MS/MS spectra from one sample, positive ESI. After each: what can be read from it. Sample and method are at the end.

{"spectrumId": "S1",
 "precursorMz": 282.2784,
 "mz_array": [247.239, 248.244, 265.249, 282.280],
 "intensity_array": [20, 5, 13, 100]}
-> Tentative composition C18H36NO+. Eluted at 19.3 min.

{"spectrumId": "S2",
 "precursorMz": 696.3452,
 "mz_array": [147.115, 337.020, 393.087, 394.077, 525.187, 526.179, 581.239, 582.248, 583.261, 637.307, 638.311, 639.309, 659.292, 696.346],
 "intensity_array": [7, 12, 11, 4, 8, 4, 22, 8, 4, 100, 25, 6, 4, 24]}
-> Tentative formulas, best first: C31H54NO16+, score 0.08. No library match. Eluted at 18.3 min.

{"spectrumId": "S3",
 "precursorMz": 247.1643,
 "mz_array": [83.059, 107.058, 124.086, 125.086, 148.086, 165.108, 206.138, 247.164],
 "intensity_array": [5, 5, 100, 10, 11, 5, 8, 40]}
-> Tentative composition C12H19N6+. A better scan would help confirm this. Eluted at 22.0 min.
Assigned peaks: 124.086 C6H10N3+ (loss of C6H9N3) | 148.086 C8H10N3+ (loss of C4H9N3)

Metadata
Organism: Cladosporium sp.
Run details: treatment: EGCG bioconversion by fungus; medium: potato dextrose agar
Dataset: 15 fungal isolates bioconversion EGCG
Accession: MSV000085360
